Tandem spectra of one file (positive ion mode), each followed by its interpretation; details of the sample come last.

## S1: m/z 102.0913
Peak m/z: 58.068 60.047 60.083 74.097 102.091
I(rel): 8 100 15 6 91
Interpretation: Ion formula probably C5H12NO+. It comes off at 0.1 min.

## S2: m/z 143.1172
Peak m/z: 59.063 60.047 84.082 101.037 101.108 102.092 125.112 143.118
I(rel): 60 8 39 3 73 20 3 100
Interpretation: C7H15N2O+; most likely C7H14N2O as [M+H]+. No structure assigned. It comes off at 0.1 min.

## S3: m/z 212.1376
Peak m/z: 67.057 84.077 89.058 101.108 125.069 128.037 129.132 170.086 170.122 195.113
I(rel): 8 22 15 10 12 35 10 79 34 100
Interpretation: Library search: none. Formula: undetermined. By mass alone: 101.108 C5H13N2+. It comes off at 0.1 min.

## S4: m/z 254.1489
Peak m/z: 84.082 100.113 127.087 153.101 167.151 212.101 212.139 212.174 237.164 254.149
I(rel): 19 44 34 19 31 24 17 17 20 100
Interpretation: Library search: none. Formula: undetermined. Neutral losses: C2H2O to 212.139, C3H6 to 212.101. It comes off at 0.1 min.

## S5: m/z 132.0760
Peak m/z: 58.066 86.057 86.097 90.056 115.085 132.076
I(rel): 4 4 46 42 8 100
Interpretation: Ion formula C4H10N3O2+; adduct and structure open. It comes off at 0.4 min.

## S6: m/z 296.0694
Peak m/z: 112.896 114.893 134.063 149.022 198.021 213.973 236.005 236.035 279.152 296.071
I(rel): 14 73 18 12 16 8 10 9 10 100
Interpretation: Ion formula probably C12H14N3O4S+. It comes off at 0.4 min.

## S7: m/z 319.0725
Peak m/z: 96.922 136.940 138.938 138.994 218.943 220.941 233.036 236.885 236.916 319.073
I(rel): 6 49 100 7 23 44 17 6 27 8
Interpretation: Ion formula C17H16ClO4+; adduct and structure open. Much of the strong signal is not assigned to this ion. It comes off at 0.4 min.

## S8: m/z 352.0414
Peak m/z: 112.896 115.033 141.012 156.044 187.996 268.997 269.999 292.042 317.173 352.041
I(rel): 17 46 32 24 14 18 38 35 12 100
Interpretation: [M+H]+ of C14H13N3O4S2; best candidate, uncertain: Meloxicam, Cc1cnc(NC(=O)C2=C(O)c3ccccc3S(=O)(=O)N2C)s1. It comes off at 0.4 min.

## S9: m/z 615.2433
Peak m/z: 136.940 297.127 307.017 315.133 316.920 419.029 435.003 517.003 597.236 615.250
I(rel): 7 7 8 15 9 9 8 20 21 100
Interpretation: Ion formula probably C33H35N4O8+. It comes off at 0.4 min.

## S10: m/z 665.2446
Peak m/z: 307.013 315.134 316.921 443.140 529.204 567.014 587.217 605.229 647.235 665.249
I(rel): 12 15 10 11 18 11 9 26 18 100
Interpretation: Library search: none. Formula: undetermined. Neutral losses: H2O to 647.235. It comes off at 0.4 min.

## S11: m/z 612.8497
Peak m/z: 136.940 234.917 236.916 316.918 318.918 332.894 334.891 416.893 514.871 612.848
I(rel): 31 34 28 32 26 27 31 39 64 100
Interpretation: Reads as inorganic or metal-containing ion. (p = 0.80). It comes off at 0.4 min.

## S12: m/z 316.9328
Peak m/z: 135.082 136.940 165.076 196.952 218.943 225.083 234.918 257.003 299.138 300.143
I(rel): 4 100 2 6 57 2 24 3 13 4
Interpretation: Reads as inorganic or metal-containing ion. (p = 0.80). It comes off at 0.5 min.

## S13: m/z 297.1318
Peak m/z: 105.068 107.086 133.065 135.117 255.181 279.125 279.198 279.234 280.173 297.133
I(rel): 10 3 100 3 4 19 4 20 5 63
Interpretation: C15H21O6+; most likely C15H20O6 as [M+H]+. No structure assigned. This scan alone may not settle the call. (p = 0.83). It comes off at 0.6 min.
Peak assignments: 133.065 C9H9O+; 297.133 C15H21O6+ (precursor)

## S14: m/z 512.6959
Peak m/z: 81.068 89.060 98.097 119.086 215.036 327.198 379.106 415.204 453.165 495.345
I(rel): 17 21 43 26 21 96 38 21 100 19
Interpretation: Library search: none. Formula: undetermined. By mass alone: 119.086 C9H11+, 98.097 C6H12N+, 89.060 C4H9O2+. Commonly read as 89.060 (polyethylene glycol unit), though other structures fit. It comes off at 0.6 min.

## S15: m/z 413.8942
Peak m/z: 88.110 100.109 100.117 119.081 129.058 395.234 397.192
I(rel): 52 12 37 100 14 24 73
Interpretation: Reads as inorganic or metal-containing ion. This scan alone may not settle the call. (p = 0.71). It comes off at 0.6 min.

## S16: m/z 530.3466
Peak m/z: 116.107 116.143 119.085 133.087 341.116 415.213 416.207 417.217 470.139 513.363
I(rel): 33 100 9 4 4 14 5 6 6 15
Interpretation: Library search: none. Candidate ion formulas, none certain: C31H48NO6+ (55% of fragment height). By mass alone: 119.085 C9H11+, 116.143 C7H18N+. It comes off at 0.7 min.

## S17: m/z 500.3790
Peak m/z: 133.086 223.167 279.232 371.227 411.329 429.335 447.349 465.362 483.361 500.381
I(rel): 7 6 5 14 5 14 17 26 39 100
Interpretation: Ion formula probably C24H54NO9+. The call may need more than this one scan. It comes off at 0.7 min.

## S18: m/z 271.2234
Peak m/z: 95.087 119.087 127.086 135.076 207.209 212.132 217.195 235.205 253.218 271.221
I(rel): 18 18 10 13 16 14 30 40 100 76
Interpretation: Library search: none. Formula: undetermined. It comes off at 0.7 min.

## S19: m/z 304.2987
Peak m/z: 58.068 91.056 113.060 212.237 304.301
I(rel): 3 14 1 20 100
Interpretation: Ion formula C21H38N+; adduct and structure open. Likely class: Benzene and substituted derivatives. This scan alone may not settle the call. (p = 0.96). It comes off at 0.9 min.
Peak assignments: 212.237 C14H30N+ (C7H8 lost); 304.301 C21H38N+ (precursor)

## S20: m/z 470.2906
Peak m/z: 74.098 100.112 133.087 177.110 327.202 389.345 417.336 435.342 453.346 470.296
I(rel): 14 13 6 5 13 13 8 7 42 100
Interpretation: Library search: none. Formula: undetermined. By mass alone: 133.087 C6H13O3+, 100.112 C6H14N+. It comes off at 0.9 min.

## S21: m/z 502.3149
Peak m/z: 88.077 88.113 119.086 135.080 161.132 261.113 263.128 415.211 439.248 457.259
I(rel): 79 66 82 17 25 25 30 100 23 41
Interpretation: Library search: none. Formula: undetermined. Neutral losses: C2H7N to 457.259. By mass alone: 161.132 C12H17+, 119.086 C9H11+. It comes off at 0.9 min.

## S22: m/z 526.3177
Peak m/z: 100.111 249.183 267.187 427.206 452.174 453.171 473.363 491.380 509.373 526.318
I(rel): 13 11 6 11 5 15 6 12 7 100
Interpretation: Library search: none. Formula: undetermined. By mass alone: 100.111 C6H14N+. It comes off at 1.0 min.

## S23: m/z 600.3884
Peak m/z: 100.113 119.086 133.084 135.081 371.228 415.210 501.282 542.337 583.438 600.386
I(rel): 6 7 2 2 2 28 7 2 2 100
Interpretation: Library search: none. Formula: undetermined. By mass alone: 119.086 C9H11+, 100.113 C6H14N+. It comes off at 1.0 min.

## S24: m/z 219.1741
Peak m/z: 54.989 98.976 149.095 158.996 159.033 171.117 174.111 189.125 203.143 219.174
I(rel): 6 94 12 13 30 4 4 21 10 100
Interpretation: Ion formula C15H23O+; adduct and structure open. May be an in-source fragment. Much of the strong signal is not assigned to this ion. It comes off at 1.1 min.

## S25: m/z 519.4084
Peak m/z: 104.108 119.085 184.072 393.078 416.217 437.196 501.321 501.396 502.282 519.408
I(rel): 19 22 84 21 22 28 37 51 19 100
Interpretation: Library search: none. Formula: undetermined. Neutral losses: H2O to 501.396. By mass alone: 104.108 C5H14NO+. Commonly read as 104.108 (choline), though other structures fit. It comes off at 1.1 min.

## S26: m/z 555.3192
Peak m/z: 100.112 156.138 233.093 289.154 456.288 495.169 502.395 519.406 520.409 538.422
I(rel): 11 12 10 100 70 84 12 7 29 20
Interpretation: Ion formula C24H54NaO8P2+; adduct and structure open. Another ion of the same compound would help confirm this. It comes off at 1.2 min.

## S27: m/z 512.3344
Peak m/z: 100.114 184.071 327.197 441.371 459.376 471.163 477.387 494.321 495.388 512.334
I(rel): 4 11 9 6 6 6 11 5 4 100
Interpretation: Ion formula probably C24H51NO8P+. It comes off at 1.2 min.

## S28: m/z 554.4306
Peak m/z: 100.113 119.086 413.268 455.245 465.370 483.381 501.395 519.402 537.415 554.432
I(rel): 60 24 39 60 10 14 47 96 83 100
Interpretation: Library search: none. Formula: undetermined. By mass alone: 119.086 C9H11+, 100.113 C6H14N+. It comes off at 1.2 min.

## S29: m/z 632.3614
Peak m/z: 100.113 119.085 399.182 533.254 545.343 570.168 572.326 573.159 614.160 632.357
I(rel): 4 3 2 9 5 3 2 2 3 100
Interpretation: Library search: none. Formula: undetermined. By mass alone: 119.085 C9H11+, 100.113 C6H14N+. It comes off at 1.2 min.

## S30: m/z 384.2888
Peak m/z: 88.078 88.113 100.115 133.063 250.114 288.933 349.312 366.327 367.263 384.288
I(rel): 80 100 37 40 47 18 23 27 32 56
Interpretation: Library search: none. Formula: undetermined. Neutral losses: NH3 to 367.263. By mass alone: 88.113 C5H14N+. It comes off at 1.3 min.

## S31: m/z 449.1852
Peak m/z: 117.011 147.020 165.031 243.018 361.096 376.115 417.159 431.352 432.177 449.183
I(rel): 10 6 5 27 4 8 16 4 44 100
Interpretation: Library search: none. Formula: undetermined. Neutral losses: CH4O to 417.159. It comes off at 1.3 min.

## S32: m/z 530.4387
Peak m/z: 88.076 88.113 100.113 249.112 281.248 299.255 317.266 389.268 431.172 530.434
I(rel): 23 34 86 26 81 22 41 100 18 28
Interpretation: Ion formula probably C30H60NO6+. This scan alone may not settle the call. It comes off at 1.3 min.

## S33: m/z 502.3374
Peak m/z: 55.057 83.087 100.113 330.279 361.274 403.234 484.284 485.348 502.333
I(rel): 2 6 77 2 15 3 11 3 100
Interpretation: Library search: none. Candidate ion formulas, none certain: C26H48NO8+ (57% of fragment height). Assuming C26H48NO8+: fragments: 361.274 C23H37O3+, 100.113 C6H14N+. It comes off at 1.4 min.

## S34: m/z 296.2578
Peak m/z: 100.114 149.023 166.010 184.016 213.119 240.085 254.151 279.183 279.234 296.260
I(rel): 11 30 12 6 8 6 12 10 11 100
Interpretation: Ion formula probably C18H34NO2+. It comes off at 1.5 min.

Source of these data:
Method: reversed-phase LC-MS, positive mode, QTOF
Run type: pooled QC
Dataset: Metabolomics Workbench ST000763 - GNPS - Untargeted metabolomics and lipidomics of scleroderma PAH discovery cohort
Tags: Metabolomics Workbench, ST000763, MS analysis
